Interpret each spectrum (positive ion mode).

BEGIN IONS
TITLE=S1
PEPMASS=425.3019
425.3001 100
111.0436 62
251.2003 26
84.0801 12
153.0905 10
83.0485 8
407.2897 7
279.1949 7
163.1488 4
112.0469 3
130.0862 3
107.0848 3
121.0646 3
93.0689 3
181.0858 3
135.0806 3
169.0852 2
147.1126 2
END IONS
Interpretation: Ion formula probably C23H41N2O5+. tR 525 s.
Peak assignments: m/z 83.0485 C5H7O+; m/z 84.0801 C5H10N+; m/z 107.0848 C8H11+; m/z 111.0436 C6H7O2+; m/z 121.0646 C8H9O+; m/z 130.0862 C6H12NO2+; m/z 135.0806 C9H11O+; m/z 153.0905 C9H13O2+; m/z 163.1488 C12H19+; m/z 181.0858 C10H13O3+; m/z 251.2003 C16H27O2+; m/z 279.1949 C17H27O3+; m/z 407.2897 C23H39N2O4+ (loss of H2O); m/z 425.3001 precursor

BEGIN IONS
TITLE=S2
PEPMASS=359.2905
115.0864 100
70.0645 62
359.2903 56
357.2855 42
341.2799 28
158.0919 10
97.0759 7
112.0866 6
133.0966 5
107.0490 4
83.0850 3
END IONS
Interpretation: Likely 3-hydroxytetradecanoyl ornithine, CCCCCCCCCCCC(O)CC(=O)NC(CCCN)C(=O)O or a close isomer (C19H38N2O4, [M+H]+). Likely class: Carboxylic acids and derivatives. tR 528 s.
Possible structures for C19H38N2O4 [M+H]+ (probability): 3-hydroxytetradecanoyl ornithine, CCCCCCCCCCCC(O)CC(=O)NC(CCCN)C(=O)O, p=86%; something else, p=14%
Peak assignments: m/z 70.0645 C4H8N+; m/z 97.0759 C5H9N2+; m/z 107.0490 C7H7O+; m/z 115.0864 C5H11N2O+; m/z 133.0966 C5H13N2O2+; m/z 341.2799 C19H37N2O3+ (loss of H2O)

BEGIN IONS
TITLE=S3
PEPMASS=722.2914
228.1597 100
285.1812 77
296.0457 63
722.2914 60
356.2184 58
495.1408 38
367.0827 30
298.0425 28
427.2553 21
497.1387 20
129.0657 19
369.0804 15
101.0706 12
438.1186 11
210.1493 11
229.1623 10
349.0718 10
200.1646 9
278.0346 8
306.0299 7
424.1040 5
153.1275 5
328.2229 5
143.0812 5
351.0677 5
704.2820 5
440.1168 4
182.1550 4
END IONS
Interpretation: Candidate ion formulas, none certain: C37H44N3O12+ 0.18. Low-mass fragments fit 153.1275 C10H17O+, 129.0657 C5H9N2O2+, 101.0706 C4H9N2O+. tR 536 s.

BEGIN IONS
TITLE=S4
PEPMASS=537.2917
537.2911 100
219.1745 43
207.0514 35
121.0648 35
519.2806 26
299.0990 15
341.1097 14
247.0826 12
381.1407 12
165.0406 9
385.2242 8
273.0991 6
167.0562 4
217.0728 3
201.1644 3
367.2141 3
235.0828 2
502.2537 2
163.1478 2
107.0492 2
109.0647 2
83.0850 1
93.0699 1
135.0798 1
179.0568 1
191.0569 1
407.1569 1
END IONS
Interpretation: Ion C26H41N4O8+, likely [M+H]+ of C26H40N4O8; structure open. tR 540 s.
Peak assignments: m/z 107.0492 C7H7O+; m/z 121.0648 C8H9O+; m/z 163.1478 C12H19+; m/z 165.0406 C6H5N4O2+; m/z 201.1644 C15H21+; m/z 207.0514 C8H7N4O3+; m/z 217.0728 C10H9N4O2+; m/z 219.1745 C15H23O+; m/z 235.0828 C10H11N4O3+; m/z 247.0826 C11H11N4O3+; m/z 273.0991 C13H13N4O3+; m/z 299.0990 C11H15N4O6+; m/z 341.1097 C13H17N4O7+; m/z 381.1407 C16H21N4O7+; m/z 385.2242 C21H29N4O3+; m/z 519.2806 C26H39N4O7+ (loss of H2O); m/z 537.2911 precursor

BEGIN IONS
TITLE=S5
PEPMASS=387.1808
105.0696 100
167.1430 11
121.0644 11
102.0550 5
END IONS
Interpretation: Likely Cc1ccc(C2OC3COC(c4ccc(C)cc4)OC3C(C(O)CO)O2)cc1 (C22H26O6, [M+H]+). tR 544 s.
Possible structures for C22H26O6 [M+H]+ (probability): Cc1ccc(C2OC3COC(c4ccc(C)cc4)OC3C(C(O)CO)O2)cc1, p=70%; something else, p=30%
Peak assignments: m/z 105.0696 C8H9+; m/z 121.0644 C8H9O+; m/z 167.1430 C11H19O+

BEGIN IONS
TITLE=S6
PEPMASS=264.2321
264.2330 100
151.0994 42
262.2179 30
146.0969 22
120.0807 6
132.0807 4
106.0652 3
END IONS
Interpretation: Ion C17H30NO+, likely [M+H]+ of C17H29NO; structure open. tR 547 s.

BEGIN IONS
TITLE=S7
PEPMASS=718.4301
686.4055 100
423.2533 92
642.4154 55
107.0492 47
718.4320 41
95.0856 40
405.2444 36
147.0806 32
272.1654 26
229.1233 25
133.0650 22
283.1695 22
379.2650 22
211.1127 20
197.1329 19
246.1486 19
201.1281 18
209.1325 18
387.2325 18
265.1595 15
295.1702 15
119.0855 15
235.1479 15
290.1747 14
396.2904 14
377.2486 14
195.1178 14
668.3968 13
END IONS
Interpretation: Candidate ion formulas, none certain: C36H65NO11P+ 0.63. Under C36H65NO11P+: peaks explained: 686.4055 C35H61NO10P+, 642.4154 C34H61NO8P+, 387.2325 C27H31O2+, 377.2486 C26H33O2+, 295.1702 C20H23O2+, 290.1747 C17H24NO3+, 283.1695 C19H23O2+, 272.1654 C17H22NO2+, 265.1595 C19H21O+, 246.1486 C15H20NO2+, 235.1479 C18H19+, 229.1233 C15H17O2+, 211.1127 C15H15O+, 209.1325 C16H17+, 201.1281 C14H17O+, 197.1329 C15H17+, 195.1178 C15H15+, 147.0806 C10H11O+, 133.0650 C9H9O+, 119.0855 C9H11+, 107.0492 C7H7O+, 95.0856 C7H11+. Losses from the precursor: CH4O to 686.4055. tR 548 s.

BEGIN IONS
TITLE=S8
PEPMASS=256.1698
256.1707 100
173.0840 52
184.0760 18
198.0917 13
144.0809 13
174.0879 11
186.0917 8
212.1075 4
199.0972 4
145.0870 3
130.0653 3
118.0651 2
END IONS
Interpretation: Candidate ion formulas, none certain: C17H22NO+ 0.95. The first would be C17H21NO as [M+H]+. Under C17H22NO+: peaks explained: 212.1075 C14H14NO+, 198.0917 C13H12NO+, 186.0917 C12H12NO+, 184.0760 C12H10NO+, 144.0809 C10H10N+, 130.0653 C9H8N+. tR 554 s.

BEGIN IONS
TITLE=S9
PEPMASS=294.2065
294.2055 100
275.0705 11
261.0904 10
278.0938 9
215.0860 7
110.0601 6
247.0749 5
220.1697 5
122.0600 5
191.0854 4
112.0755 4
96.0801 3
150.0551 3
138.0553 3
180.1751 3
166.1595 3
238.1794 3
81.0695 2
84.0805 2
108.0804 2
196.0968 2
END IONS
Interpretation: Low-mass fragments fit 166.1595 C11H20N+, 138.0553 C7H8NO2+, 122.0600 C7H8NO+, 112.0755 C6H10NO+, 110.0601 C6H8NO+, 108.0804 C7H10N+, 84.0805 C5H10N+, 81.0695 C6H9+. tR 571 s.

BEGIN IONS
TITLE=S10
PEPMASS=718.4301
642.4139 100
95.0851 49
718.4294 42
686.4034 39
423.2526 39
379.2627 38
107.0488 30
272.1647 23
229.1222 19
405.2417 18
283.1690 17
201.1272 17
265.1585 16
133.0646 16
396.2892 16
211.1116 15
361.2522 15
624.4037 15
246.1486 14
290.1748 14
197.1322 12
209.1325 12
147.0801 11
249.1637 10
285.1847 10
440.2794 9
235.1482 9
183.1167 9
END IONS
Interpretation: Losses from the precursor: CH4O to 686.4034. Low-mass fragments fit 147.0801 C10H11O+, 133.0646 C9H9O+, 107.0488 C7H7O+. tR 575 s.

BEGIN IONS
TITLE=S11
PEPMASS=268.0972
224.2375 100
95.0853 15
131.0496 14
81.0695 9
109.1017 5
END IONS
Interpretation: Low-mass fragments fit 81.0695 C6H9+. tR 576 s.

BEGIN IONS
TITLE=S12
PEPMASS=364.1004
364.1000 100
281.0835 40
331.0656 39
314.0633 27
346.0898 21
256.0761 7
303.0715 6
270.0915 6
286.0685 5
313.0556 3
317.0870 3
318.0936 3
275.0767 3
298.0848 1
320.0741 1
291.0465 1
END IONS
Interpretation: Ion C21H18NO3S+, likely [M+H]+ of C21H17NO3S; structure open. tR 578 s.
Peak assignments: m/z 256.0761 C18H10NO+; m/z 270.0915 C19H12NO+ (loss of C2H6O2S); m/z 281.0835 C20H11NO+•; m/z 286.0685 C19H12NS+ (loss of C2H6O3); m/z 303.0715 C19H13NOS+•; m/z 314.0633 C20H12NOS+ (loss of CH6O2); m/z 331.0656 C20H13NO2S+•; m/z 346.0898 C21H16NO2S+ (loss of H2O); m/z 364.1000 precursor

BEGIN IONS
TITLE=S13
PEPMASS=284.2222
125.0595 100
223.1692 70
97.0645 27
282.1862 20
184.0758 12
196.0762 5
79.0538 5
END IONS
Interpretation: Ion formula probably C16H30NO3+. tR 581 s.
Peak assignments: m/z 79.0538 C6H7+; m/z 97.0645 C6H9O+; m/z 125.0595 C7H9O2+; m/z 223.1692 C14H23O2+ (loss of C2H7NO)

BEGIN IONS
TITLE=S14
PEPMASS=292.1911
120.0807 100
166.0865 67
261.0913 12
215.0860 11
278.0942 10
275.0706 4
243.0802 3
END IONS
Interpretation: [M+H]+ of C17H25NO3; best candidate, uncertain: Phe-C8:0, CCCCCCCC(=O)NC(Cc1ccccc1)C(=O)O. Likely class: Carboxylic acids and derivatives. tR 587 s.
Possible structures for C17H25NO3 [M+H]+ (probability): Phe-C8:0, CCCCCCCC(=O)NC(Cc1ccccc1)C(=O)O, p=67%; something else, p=33%
Peak assignments: m/z 120.0807 C8H10N+; m/z 166.0865 C9H12NO2+

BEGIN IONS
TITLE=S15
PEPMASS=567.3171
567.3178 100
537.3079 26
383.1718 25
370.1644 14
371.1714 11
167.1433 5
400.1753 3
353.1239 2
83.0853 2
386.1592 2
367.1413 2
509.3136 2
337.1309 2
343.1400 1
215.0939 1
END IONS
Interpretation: Losses from the precursor: CH2O to 537.3079. Low-mass fragments fit 167.1433 C11H19O+, 83.0853 C6H11+. tR 587 s.

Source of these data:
Source: Burkholderia thailandensis
Acquired on: impact II
Preparation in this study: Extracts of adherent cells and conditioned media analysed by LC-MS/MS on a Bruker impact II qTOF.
Strain: E264
Material: bacterial culture extract
Project: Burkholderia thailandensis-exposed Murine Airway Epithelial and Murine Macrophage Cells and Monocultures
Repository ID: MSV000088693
